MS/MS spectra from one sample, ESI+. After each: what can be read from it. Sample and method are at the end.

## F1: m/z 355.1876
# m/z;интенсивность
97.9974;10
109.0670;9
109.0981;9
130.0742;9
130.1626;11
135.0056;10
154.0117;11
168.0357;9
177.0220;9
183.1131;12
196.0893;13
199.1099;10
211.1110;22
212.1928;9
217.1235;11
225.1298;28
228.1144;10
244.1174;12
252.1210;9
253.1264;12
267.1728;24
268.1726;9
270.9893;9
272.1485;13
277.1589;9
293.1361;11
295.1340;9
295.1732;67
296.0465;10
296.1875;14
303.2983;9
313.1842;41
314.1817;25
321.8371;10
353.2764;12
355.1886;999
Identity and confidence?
The ion is C22H27O4+. This scan alone may not settle the call. Observed at 9.9 min.

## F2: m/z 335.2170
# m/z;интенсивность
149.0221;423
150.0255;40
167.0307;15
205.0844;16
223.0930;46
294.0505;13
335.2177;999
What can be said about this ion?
The ion is C18H32NaO4+. This ion alone may not settle the call. Observed at 8.6 min.

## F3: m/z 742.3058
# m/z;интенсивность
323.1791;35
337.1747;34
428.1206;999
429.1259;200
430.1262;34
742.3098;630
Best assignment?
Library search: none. Formula candidates: C38H48NO14+ 0.11. Observed at 9.1 min.

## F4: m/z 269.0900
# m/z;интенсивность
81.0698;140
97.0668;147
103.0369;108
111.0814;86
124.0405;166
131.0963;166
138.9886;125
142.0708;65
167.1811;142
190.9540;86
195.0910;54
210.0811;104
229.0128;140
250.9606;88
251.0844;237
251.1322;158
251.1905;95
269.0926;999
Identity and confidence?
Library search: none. No formula scored well. Precursor loses C2H2O3 to 195.0910. Low-mass fragments fit 103.0369 C4H7O3+. Observed at 8.5 min.

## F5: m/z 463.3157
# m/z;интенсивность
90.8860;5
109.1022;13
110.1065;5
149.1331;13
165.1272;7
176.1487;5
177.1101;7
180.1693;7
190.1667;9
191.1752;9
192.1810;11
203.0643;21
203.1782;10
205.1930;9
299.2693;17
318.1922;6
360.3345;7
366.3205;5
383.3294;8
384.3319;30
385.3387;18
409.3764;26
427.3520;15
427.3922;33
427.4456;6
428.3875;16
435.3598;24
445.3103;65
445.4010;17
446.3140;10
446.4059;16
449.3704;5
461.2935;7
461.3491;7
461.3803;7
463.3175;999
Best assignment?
Tentative composition C29H44NaO3+. This ion alone may not settle the call. Observed at 12.2 min.

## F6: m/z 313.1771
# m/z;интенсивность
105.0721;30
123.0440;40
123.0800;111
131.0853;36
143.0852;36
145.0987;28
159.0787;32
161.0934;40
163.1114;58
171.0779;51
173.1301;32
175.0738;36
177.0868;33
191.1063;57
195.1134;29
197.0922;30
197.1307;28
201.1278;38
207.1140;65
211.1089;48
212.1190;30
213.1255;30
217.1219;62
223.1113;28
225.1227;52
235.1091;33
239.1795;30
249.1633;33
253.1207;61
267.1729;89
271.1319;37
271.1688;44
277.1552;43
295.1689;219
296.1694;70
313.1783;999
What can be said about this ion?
Tentative composition C20H25O3+. Observed at 7.9 min.
Assigned peaks: 123.0440: C7H7O2+; 123.0800: C8H11O+; 131.0853: C10H11+; 143.0852: C11H11+; 159.0787: C11H11O+; 163.1114: C11H15O+; 173.1301: C13H17+; 175.0738: C11H11O2+; 191.1063: C12H15O2+; 197.1307: C15H17+; 201.1278: C14H17O+; 207.1140: C16H15+; 211.1089: C15H15O+; 213.1255: C15H17O+; 217.1219: C14H17O2+ (loss of C6H8O); 223.1113: C16H15O+ (loss of C4H10O2); 235.1091: C17H15O+ (loss of C3H10O2); 239.1795: C18H23+ (loss of C2H2O3); 249.1633: C19H21+ (loss of CH2O2 + H2O); 253.1207: C17H17O2+ (loss of C3H8O); 267.1729: C19H23O+ (loss of CH2O2); 271.1319: C17H19O3+ (loss of C3H6); 271.1688: C18H23O2+ (loss of C2H2O); 277.1552: C20H21O+ (loss of 2 H2O); 295.1689: C20H23O2+ (loss of H2O); 313.1783: C20H25O3+ precursor

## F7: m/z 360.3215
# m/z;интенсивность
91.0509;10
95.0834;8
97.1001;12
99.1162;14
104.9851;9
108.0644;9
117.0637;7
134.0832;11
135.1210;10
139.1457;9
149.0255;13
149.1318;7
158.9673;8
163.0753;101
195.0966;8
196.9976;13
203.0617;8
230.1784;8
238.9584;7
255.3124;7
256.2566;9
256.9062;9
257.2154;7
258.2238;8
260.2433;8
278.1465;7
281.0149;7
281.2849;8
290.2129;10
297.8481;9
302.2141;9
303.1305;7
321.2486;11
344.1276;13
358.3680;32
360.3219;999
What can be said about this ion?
Tentative composition C22H43NNaO+. This ion alone may not settle the call. Observed at 12.4 min.

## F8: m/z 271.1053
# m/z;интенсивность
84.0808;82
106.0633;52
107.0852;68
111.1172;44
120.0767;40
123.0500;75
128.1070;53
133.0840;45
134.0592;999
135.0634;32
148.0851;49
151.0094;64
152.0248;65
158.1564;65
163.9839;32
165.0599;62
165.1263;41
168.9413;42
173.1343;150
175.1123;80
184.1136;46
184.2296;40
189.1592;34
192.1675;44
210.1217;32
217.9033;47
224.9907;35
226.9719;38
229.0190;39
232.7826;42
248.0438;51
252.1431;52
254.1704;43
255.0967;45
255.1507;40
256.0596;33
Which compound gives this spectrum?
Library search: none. Formula candidates: C15H15N2O3+ 0.09. Low-mass fragments fit 84.0808 C5H10N+. Observed at 7.9 min.

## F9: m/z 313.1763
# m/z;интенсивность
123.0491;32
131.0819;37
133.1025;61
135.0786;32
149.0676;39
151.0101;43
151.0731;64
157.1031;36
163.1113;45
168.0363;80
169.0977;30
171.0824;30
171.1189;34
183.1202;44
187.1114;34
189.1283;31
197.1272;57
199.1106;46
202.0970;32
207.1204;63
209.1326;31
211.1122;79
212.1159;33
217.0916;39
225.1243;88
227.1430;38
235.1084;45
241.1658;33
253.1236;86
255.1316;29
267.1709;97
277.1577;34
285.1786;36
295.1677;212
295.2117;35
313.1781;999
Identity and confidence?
Tentative composition C20H25O3+. This scan alone may not settle the call. Observed at 11.0 min.

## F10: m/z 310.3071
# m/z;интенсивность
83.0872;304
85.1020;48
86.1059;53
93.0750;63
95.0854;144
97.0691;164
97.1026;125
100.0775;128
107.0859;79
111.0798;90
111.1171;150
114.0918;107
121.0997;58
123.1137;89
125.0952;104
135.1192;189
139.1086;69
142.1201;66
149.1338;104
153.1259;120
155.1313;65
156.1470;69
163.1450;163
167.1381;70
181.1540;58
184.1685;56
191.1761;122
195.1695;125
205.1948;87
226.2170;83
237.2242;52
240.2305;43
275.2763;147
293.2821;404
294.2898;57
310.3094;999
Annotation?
A weak lead: FA 20:1 amide, C20H39NO, [M+H]+. Observed at 9.8 min.
Assigned peaks: 83.0872: C6H11+; 85.1020: C6H13+; 95.0854: C7H11+; 97.1026: C7H13+; 107.0859: C8H11+; 111.0798: C7H11O+; 111.1171: C8H15+; 114.0918: C6H12NO+; 121.0997: C9H13+; 125.0952: C8H13O+; 149.1338: C11H17+; 153.1259: C10H17O+; 184.1685: C11H22NO+; 226.2170: C14H28NO+ (loss of C6H12); 240.2305: C15H30NO+ (loss of C5H10); 293.2821: C20H37O+ (loss of NH3); 310.3094: C20H40NO+ precursor

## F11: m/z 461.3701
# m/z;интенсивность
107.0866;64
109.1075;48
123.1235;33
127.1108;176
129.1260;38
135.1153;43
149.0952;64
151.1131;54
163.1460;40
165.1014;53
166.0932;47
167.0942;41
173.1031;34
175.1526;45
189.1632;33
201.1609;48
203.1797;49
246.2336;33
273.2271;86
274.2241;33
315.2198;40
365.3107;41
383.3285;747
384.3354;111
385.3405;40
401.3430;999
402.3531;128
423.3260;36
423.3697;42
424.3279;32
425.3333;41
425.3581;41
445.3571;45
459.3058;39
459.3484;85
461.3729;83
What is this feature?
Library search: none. Formula candidates: C28H49N2O3+ 0.10. Low-mass fragments fit 151.1131 C10H15O+, 107.0866 C8H11+. Observed at 8.4 min.

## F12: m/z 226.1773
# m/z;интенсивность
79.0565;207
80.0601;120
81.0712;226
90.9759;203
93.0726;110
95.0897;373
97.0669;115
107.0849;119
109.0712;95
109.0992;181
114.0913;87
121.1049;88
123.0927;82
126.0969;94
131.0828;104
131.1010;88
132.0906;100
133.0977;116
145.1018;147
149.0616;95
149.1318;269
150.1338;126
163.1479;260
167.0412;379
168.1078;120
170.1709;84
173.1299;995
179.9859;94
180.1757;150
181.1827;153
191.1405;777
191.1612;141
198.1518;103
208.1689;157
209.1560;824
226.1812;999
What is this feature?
The ion is C13H24NO2+. This scan alone may not settle the call. Some main peaks are unassigned, so the spectrum may be mixed. Observed at 9.1 min.

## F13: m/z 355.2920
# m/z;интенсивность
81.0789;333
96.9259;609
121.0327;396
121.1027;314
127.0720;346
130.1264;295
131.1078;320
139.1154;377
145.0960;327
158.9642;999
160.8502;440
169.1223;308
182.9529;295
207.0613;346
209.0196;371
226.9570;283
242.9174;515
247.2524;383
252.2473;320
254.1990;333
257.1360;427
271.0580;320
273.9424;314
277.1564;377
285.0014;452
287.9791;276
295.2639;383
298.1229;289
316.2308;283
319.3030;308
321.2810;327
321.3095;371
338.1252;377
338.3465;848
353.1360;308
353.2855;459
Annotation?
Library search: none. No formula scored well. Low-mass fragments fit 121.1027 C9H13+. Observed at 11.6 min.

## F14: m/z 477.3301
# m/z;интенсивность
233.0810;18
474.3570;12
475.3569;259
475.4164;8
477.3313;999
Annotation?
Tentative composition C30H46NaO3+. This ion alone may not settle the call. Observed at 12.7 min.

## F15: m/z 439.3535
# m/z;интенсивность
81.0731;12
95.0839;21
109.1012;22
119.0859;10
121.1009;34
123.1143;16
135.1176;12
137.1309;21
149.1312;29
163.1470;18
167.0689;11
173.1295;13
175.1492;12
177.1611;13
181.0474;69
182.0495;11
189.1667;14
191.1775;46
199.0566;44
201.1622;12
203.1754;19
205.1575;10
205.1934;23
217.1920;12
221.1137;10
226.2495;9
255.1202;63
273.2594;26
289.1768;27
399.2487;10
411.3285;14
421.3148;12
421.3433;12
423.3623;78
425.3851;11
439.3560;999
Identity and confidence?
Tentative composition C30H47O2+. Observed at 11.6 min.

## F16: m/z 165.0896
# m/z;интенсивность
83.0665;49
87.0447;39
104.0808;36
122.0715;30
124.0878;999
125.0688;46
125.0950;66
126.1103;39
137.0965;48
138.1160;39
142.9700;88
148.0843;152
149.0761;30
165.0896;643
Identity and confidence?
Tentative composition C10H13O2+. Possibly formed in the source. Observed at 11.9 min.
Assigned peaks: 137.0965: C9H13O+ (loss of CO); 165.0896: C10H13O2+ precursor

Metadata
Source: Euphorbia milii
Instrument: Maxis II q-TOF
Preparation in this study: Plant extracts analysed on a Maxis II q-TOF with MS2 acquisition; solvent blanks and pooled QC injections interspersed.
Material: stem
Dataset: Various plant parts
